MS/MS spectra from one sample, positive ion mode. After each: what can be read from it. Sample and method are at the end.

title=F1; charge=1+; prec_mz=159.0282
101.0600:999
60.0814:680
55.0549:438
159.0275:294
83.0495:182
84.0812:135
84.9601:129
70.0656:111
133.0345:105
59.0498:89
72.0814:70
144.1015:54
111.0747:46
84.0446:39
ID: Fragments with one fitting formula: 83.0495 C5H7O+, 59.0498 C3H7O+, 55.0549 C4H7+. Eluted at 0.3 min.

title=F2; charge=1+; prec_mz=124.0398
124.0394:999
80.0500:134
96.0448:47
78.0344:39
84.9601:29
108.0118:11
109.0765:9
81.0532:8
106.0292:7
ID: Tentatively nicotinic acid, O=C(O)c1cccnc1 or a related isomer (C6H5NO2, [M+H]+). Likely class: Pyridines and derivatives. Estimated probability 0.69. Eluted at 0.3 min.
Candidates for C6H5NO2 [M+H]+, with the chance of each: nicotinic acid, O=C(O)c1cccnc1, p=0.44; none of these, p=0.56
Fragment ions: 78.0344: C5H4N+; 80.0500: C5H6N+; 96.0448: C5H6NO+; 106.0292: C6H4NO+; 124.0394: C6H6NO2+ precursor

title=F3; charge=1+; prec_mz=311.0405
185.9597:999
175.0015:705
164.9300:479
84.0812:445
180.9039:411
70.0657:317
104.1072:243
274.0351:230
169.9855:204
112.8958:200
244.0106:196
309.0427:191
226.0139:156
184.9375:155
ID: Fragments with one fitting formula: 104.1072 C5H14NO+, 84.0812 C5H10N+, 70.0657 C4H8N+. Eluted at 0.3 min.

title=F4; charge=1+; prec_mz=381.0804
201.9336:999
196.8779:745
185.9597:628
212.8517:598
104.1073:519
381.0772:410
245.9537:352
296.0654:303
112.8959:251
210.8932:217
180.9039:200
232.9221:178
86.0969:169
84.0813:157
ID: Reads as inorganic or metal-containing ion. Estimated probability 0.80. Eluted at 0.3 min.

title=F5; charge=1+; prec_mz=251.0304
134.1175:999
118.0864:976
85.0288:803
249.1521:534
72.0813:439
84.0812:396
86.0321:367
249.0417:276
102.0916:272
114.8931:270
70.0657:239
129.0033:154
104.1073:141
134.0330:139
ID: Fragments with one fitting formula: 85.0288 C4H5O2+. Eluted at 0.3 min.

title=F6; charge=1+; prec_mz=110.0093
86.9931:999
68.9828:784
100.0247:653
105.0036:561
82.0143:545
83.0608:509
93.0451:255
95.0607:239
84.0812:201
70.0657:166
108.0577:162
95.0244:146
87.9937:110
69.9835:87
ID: Probably not a sample metabolite as such: magnesium adduct ion, MgC3H4NO2+. This scan alone may not settle the call. Estimated probability 0.86. Eluted at 0.3 min.

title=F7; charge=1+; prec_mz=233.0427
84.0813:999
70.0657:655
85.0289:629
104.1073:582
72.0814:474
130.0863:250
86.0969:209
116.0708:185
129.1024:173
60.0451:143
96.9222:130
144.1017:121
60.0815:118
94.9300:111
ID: Fragments with one fitting formula: 116.0708 C5H10NO2+, 85.0289 C4H5O2+, 84.0813 C5H10N+, 72.0814 C4H10N+, 70.0657 C4H8N+, 60.0451 C2H6NO+. Eluted at 0.3 min.

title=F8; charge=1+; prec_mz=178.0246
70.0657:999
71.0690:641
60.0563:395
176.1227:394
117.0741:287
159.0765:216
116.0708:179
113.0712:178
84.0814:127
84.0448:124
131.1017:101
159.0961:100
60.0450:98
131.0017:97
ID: Unassigned. Eluted at 0.3 min.

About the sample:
Organism: Mus musculus
Acquired on: Q Exactive Plus
Preparation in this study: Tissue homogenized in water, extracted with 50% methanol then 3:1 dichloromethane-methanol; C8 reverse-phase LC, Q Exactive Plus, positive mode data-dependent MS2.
Sample metadata: material: large intestine tissue; time: 10 days of treatment; intestine segment position: A; treatment: vehicle; health: acute Chagas disease (T. cruzi infected)
Title: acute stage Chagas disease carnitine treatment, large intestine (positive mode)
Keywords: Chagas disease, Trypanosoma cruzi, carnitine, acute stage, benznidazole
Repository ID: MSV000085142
